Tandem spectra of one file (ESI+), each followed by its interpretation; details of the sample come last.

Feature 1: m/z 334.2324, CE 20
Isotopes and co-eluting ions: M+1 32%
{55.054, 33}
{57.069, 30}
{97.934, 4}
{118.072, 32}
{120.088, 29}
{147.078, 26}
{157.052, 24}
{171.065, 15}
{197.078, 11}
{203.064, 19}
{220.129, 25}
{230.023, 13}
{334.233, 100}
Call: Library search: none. No formula scored well. Low-mass fragments fit 55.054 C4H7+. Eluted at 735 s.

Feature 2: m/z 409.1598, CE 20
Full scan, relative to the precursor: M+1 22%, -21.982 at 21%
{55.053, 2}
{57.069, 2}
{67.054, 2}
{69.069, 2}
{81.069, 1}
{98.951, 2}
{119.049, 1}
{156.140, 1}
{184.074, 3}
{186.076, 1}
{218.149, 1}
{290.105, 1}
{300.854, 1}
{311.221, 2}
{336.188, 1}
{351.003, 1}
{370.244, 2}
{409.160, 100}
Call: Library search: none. No formula scored well. Low-mass fragments fit 81.069 C6H9+, 69.069 C5H9+, 67.054 C5H7+, 55.053 C4H7+. Eluted at 737 s.

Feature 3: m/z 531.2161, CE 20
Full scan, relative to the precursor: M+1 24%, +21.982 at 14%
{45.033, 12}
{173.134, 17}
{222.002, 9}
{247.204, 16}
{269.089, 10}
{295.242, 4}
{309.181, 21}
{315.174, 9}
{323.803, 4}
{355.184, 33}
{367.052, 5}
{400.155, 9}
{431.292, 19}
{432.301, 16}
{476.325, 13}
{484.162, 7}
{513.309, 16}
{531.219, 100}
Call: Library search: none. No formula scored well. Losses from the precursor: C6H8O6 to 355.184. Low-mass fragments fit 45.033 C2H5O+. Eluted at 737 s.

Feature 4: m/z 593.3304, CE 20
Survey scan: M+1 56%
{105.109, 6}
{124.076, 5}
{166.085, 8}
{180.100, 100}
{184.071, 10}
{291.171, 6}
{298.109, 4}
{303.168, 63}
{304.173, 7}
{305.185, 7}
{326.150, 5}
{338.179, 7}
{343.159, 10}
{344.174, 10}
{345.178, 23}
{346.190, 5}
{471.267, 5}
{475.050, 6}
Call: Tentatively Urobilinogen, CCC1=C(C)C(Cc2[nH]c(Cc3[nH]c(CC4NC(=O)C(C)=C4CC)c(C)c3CCC(=O)O)c(CCC(=O)O)c2C)NC1=O (C33H44N4O6, [M+H]+). Likely class: Tetrapyrroles and derivatives. Eluted at 737 s.
Peak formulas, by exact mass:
124.076 = C7H10NO+
180.100 = C8H12N4O+•
184.071 = C7H10N3O3+
305.185 = C17H25N2O3+
343.159 = C14H23N4O6+
344.174 = C22H22N3O+
345.178 = C19H25N2O4+
346.190 = C22H24N3O+
Structure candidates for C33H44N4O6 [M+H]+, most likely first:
Urobilinogen, CCC1=C(C)C(Cc2[nH]c(Cc3[nH]c(CC4NC(=O)C(C)=C4CC)c(C)c3CCC(=O)O)c(CCC(=O)O)c2C)NC1=O, p=0.61
CCC1=C(C)C(Cc2[nH]c(Cc3[nH]c(CC4NC(=O)C(CC)=C4C)c(C)c3CCC(=O)O)c(CCC(=O)O)c2C)NC1=O, p=0.06
not listed, p=0.33

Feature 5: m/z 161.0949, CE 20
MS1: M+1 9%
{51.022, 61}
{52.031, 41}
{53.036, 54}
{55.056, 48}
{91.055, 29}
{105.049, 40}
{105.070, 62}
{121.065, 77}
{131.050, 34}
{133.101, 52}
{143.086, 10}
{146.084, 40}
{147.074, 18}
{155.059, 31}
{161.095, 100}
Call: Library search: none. No formula scored well. Losses from the precursor: CO to 133.101. Low-mass fragments fit 133.101 C10H13+, 51.022 C4H3+. Eluted at 742 s.

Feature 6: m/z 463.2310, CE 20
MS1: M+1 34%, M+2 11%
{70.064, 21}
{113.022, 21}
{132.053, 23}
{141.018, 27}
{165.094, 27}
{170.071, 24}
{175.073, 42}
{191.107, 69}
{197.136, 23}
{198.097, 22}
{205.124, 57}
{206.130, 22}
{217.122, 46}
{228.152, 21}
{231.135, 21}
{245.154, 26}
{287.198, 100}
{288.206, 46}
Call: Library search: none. Ranked ion formulas (unconfirmed): C18H35N6O6S+, score 0.27. Low-mass fragments fit 170.071 C10H8N3+, 141.018 C6H5O4+, 113.022 C5H5O3+. Eluted at 747 s.

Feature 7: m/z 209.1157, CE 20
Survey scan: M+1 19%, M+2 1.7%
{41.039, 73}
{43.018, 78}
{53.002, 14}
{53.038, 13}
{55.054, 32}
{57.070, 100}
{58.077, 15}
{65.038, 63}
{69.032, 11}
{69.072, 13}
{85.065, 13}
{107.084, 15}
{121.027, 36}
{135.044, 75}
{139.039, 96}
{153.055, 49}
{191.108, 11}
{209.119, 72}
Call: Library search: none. Ranked ion formulas (unconfirmed): C12H17O3+, score 0.89. Assuming C12H17O3+: fragment formulas: 153.055 C8H9O3+, 139.039 C7H7O3+, 135.044 C8H7O2+, 121.027 C7H5O2+, 85.065 C5H9O+, 69.032 C4H5O+, 65.038 C5H5+, 57.070 C4H9+, 55.054 C4H7+, 53.038 C4H5+, 53.002 C3HO+, 43.018 C2H3O+, 41.039 C3H5+. Eluted at 749 s.

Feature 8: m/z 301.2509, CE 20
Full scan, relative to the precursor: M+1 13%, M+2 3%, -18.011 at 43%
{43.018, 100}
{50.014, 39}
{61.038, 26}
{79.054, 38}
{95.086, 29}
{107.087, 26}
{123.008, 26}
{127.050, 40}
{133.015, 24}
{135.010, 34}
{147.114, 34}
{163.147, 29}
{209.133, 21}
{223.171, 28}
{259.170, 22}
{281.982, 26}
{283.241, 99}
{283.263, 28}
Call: Ion formula probably C21H33O+. Eluted at 752 s.

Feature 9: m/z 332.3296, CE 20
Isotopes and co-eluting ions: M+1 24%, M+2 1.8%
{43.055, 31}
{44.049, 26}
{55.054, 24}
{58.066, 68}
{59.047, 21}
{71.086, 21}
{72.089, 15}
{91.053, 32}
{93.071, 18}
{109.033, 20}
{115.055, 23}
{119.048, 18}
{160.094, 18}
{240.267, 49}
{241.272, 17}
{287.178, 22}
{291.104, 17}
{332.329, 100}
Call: Tentatively Benzyl-dimethyl-tetradecylammonium, CCCCCCCCCCCCCC[N+](C)(C)Cc1ccccc1 or a related isomer (C23H42N, [M]+). Likely class: Benzene and substituted derivatives. Eluted at 756 s.
Peak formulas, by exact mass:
43.055 = C3H7+
44.049 = C2H6N+
55.054 = C4H7+
58.066 = C3H8N+
71.086 = C5H11+
91.053 = C7H7+
240.267 = C16H34N+
332.329 = precursor
Structure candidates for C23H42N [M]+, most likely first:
Benzyl-dimethyl-tetradecylammonium, CCCCCCCCCCCCCC[N+](C)(C)Cc1ccccc1, p=0.56
not listed, p=0.44

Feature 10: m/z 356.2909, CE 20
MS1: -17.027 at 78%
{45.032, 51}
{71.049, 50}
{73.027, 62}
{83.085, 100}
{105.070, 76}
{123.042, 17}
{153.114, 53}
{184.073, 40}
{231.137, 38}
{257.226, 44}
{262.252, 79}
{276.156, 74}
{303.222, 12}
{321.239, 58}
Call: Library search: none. No formula scored well. Low-mass fragments fit 105.070 C8H9+, 83.085 C6H11+, 71.049 C4H7O+. Eluted at 758 s.

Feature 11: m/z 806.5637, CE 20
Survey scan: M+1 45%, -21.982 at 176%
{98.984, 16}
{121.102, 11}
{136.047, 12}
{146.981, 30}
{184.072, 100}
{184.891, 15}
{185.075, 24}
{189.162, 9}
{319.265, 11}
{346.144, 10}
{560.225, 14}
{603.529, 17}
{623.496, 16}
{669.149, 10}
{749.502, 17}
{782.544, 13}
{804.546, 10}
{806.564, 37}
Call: Ion formula probably C46H81NO8P+. This scan alone may not settle the call. Eluted at 759 s.

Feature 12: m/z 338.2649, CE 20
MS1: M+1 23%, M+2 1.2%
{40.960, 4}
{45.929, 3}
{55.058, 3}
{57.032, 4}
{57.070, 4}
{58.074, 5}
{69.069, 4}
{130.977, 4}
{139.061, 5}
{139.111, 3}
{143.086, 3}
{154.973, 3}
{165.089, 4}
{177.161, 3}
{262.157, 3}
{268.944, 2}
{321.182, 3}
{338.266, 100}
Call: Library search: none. No formula scored well. Low-mass fragments fit 139.061 C5H7N4O+, 69.069 C5H9+. Eluted at 760 s.

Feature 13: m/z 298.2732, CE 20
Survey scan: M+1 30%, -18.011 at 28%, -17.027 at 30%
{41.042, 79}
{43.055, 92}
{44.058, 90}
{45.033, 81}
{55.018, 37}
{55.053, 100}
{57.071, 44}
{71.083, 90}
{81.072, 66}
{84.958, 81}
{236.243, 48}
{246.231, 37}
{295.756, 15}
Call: Ion formula probably C18H36NO2+. Some main peaks are unassigned, so the spectrum may be mixed. Eluted at 761 s.

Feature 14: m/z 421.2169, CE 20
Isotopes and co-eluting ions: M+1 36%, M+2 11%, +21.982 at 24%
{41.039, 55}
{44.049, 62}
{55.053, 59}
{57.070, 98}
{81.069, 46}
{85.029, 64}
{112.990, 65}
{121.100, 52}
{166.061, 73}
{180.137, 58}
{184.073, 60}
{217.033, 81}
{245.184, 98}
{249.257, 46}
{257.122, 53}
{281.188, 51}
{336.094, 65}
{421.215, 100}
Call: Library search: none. No formula scored well. Low-mass fragments fit 121.100 C9H13+, 81.069 C6H9+, 57.070 C4H9+, 41.039 C3H5+. Eluted at 765 s.

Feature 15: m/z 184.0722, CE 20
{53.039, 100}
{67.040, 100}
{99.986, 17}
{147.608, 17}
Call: Ion formula C5H15NO4P+; adduct and structure open. Possibly formed in the source. Eluted at 766 s.

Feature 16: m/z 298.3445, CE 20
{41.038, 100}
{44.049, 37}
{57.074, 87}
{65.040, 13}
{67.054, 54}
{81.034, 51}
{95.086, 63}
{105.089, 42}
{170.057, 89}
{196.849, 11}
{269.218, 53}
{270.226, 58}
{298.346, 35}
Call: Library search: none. No formula scored well. Low-mass fragments fit 81.034 C5H5O+, 67.054 C5H7+, 44.049 C2H6N+, 41.038 C3H5+. The spectrum may be mixed. Eluted at 770 s.

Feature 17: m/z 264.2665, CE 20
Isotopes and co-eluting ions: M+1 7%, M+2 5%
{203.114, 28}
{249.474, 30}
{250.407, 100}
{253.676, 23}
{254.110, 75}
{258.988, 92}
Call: Ion formula probably C18H34N+. Possibly formed in the source. Some main peaks are unassigned, so the spectrum may be mixed. Eluted at 773 s.

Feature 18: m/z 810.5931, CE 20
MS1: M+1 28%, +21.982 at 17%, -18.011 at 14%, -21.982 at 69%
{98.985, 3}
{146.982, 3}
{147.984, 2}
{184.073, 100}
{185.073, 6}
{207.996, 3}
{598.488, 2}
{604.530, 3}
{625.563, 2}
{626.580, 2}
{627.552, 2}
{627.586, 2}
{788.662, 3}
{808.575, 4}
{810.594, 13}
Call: Likely formula C46H84NO8P ([M+H]+, ion C46H85NO8P+). Likely class: Glycerophospholipids. This scan alone may not settle the call. Eluted at 774 s.
Peak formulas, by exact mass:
184.073 = C5H15NO4P+
810.594 = precursor

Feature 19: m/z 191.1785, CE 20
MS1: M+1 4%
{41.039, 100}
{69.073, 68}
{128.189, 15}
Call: Ion formula probably C14H23+. Possibly formed in the source. Eluted at 778 s.
Peak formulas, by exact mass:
41.039 = C3H5+

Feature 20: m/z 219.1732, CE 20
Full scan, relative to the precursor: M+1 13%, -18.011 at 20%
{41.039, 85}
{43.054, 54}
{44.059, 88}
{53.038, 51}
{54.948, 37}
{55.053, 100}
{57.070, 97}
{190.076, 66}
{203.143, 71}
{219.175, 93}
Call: Ion formula C15H23O+; adduct and structure open. This scan alone may not settle the call. Eluted at 778 s.
Peak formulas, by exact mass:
41.039 = C3H5+
43.054 = C3H7+
53.038 = C4H5+
55.053 = C4H7+
57.070 = C4H9+
219.175 = precursor

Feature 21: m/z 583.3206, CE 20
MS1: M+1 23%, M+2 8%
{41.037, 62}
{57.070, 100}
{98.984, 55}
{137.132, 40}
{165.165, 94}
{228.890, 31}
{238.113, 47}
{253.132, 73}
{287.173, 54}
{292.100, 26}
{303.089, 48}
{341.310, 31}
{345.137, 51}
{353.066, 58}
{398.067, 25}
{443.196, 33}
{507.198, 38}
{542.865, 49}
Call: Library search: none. No formula scored well. Low-mass fragments fit 137.132 C10H17+. Eluted at 785 s.

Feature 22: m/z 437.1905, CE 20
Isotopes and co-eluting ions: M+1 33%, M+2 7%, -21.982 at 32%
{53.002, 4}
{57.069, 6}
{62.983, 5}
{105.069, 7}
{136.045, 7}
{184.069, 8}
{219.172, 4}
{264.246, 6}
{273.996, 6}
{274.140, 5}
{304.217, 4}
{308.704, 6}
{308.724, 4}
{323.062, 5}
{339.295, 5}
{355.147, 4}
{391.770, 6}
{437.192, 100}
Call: Ion formula probably C24H30NaO6+. This ion alone may not settle the call. Eluted at 790 s.

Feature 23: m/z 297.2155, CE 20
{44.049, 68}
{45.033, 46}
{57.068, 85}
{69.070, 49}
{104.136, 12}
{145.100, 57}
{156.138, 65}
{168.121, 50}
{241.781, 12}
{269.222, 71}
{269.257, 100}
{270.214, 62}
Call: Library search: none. No formula scored well. Low-mass fragments fit 156.138 C9H18NO+, 69.070 C5H9+, 45.033 C2H5O+, 44.049 C2H6N+. The spectrum may be mixed. Eluted at 792 s.

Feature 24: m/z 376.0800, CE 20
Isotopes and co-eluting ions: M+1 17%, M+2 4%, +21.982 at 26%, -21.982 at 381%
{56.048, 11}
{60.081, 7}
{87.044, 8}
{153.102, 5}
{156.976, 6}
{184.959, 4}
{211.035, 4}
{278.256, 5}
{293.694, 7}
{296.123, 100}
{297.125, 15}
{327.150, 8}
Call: Ion formula C16H19NNaO6S+; adduct and structure open. This ion alone may not settle the call. Eluted at 795 s.

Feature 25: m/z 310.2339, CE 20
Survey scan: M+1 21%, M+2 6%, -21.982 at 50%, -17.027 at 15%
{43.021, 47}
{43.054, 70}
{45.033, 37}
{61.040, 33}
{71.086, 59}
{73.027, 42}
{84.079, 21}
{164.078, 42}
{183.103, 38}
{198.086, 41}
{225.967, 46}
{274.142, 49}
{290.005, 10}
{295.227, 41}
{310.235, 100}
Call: Ion formula C16H33NNaO3+; adduct and structure open. This ion alone may not settle the call. Eluted at 797 s.

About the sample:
Species: Homo sapiens
Mass spectrometer: Bruker TIMS tof MS
Preparation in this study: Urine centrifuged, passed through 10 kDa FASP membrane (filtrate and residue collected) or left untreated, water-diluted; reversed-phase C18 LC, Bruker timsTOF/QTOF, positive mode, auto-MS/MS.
Material: urine
Extract: FASP residue (concentrate)
Sample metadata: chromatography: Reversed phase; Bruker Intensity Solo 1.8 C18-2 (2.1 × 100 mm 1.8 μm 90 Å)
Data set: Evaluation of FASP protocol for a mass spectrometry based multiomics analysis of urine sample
